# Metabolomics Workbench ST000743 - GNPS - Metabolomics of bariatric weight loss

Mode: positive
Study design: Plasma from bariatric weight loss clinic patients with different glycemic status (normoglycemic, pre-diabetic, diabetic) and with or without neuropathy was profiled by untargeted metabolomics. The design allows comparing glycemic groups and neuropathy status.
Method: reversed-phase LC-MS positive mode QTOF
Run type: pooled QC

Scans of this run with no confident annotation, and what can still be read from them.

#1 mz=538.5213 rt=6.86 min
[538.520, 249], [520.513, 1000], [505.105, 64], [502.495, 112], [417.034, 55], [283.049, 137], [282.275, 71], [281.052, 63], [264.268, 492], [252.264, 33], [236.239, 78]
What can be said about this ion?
Ion formula probably C34H68NO3+. This spectrum alone may not be enough to confirm it.

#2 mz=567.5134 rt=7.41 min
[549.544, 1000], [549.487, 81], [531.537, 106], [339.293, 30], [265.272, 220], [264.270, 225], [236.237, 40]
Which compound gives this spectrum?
Ion formula probably C34H67N2O4+. Much of the strong signal is not assigned to this ion.

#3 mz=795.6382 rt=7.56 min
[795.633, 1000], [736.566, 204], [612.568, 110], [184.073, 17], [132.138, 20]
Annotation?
The ion is C44H89N2NaO6P+.

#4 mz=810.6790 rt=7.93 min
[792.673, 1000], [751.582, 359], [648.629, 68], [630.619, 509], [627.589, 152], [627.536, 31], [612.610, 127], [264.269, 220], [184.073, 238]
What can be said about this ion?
A weak lead: HexCer 42:2;O2, C48H91NO8, [M+H]+. Estimated probability 0.55.
Peak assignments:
184.073 = C9H12O4+•
264.269 = C18H34N+
612.610 = C42H78NO+ loss of C6H14O7
630.619 = C42H80NO2+ loss of C6H12O6
648.629 = C42H82NO3+ loss of C6H10O5
792.673 = C48H90NO7+ loss of H2O

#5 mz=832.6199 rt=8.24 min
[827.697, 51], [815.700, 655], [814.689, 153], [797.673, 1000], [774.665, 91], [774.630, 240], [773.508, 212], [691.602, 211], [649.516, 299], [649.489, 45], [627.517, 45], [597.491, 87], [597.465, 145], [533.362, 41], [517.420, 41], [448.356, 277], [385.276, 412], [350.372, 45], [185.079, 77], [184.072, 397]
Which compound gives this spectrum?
The ion is C49H87NO7P+.

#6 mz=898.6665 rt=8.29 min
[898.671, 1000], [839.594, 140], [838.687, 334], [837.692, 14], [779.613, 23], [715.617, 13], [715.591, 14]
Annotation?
Ion formula probably C52H94NNaO7P+.

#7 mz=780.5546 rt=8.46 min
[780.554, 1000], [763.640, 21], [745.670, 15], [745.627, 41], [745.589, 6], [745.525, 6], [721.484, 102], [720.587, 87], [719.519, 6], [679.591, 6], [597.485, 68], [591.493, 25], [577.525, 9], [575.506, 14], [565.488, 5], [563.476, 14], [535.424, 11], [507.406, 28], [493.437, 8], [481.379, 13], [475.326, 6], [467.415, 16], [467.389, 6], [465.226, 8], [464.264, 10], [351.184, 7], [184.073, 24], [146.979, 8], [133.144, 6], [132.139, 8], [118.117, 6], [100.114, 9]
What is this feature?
Likely the lipid PC 36:5 (C44H78NO8P, [M+H]+). Estimated probability 0.76.
Peak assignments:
132.139 = C7H18NO+
184.073 = C5H15NO4P+
467.415 = C32H53NO+•
481.379 = C29H54O3P+
493.437 = C28H62O4P+
507.406 = C31H55O5+
535.424 = C32H57NO5+•
591.493 = C37H68O3P+ loss of C7H11NO5
721.484 = C41H70O8P+ loss of C3H9N
780.554 = C44H79NO8P+ (precursor)

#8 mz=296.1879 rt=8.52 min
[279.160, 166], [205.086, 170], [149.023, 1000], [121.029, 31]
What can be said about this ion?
[M+NH4]+ of C16H22O4; probably Dibutyl phthalate, CCCCOC(=O)c1ccccc1C(=O)OCCCC or a near isomer. Class: Benzene and substituted derivatives. Estimated probability 0.90.
Ranked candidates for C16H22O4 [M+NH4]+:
Dibutyl phthalate, CCCCOC(=O)c1ccccc1C(=O)OCCCC, p=0.45
Diisobutyl phthalate, CC(C)COC(=O)c1ccccc1C(=O)OCC(C)C, p=0.03
other, p=0.52
Peak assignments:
149.023 = C8H5O3+ loss of C8H21NO
279.160 = C16H23O4+ loss of NH3

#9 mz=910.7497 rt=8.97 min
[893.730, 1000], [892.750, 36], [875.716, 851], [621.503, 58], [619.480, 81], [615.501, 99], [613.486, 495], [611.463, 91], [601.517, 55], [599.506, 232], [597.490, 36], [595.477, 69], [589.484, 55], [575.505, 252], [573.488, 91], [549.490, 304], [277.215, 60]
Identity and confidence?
The ion is C57H100NO7+. Class: Glycerolipids. Estimated probability 0.95.
Peak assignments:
573.488 = C37H65O4+
575.505 = C37H67O4+
589.484 = C37H65O5+
599.506 = C39H67O4+
601.517 = C39H69O4+
613.486 = C39H65O5+
615.501 = C39H67O5+
875.716 = C57H95O6+ loss of H2O + NH3

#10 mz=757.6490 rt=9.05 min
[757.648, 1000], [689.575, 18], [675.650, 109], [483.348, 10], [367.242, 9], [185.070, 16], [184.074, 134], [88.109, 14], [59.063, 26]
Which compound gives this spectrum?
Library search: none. Candidate ion formulas, none certain: C47H85N2O5+ (score 0.09, explains 73%).

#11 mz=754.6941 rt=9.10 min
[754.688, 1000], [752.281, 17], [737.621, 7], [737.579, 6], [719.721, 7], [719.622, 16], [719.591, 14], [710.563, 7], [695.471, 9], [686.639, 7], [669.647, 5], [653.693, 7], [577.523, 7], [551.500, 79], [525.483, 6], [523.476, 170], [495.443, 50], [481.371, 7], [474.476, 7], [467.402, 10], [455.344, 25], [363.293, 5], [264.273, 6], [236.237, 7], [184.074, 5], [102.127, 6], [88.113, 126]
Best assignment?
The ion is C46H92NO6+. A better scan would help confirm this.

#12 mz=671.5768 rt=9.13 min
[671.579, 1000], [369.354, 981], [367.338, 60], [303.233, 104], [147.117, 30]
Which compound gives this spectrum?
Likely the lipid CE 20:5 (C47H74O2, [M+H]+). Estimated probability 0.75.
Peak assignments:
303.233 = C20H31O2+
367.338 = C27H43+
369.354 = C27H45+
671.579 = C47H75O2+ (precursor)

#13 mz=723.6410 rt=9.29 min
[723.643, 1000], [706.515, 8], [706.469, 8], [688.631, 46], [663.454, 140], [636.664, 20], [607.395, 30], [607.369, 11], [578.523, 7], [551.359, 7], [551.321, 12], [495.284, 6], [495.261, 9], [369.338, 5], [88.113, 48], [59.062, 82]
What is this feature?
Ion formula probably C47H83N2O3+. Another ion of the same compound would help confirm this.

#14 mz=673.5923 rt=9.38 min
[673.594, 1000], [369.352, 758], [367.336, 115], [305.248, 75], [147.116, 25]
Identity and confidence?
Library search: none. Candidate ion formulas, none certain: C47H77O2+ (score 0.81, explains 87%); C42H77N2O4+ (score 0.10, explains 89%). The first would be C47H76O2 as [M+H]+. Under C47H77O2+: peaks explained: 369.352 C27H45+, 367.336 C27H43+, 305.248 C20H33O2+.

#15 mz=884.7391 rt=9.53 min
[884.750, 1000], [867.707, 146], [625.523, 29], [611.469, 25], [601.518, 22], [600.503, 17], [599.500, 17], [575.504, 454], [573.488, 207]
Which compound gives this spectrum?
Ion formula probably C55H98NO7+.
Peak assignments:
573.488 = C37H65O4+
575.504 = C37H67O4+
601.518 = C39H69O4+
611.469 = C39H63O5+
867.707 = C55H95O7+ loss of NH3
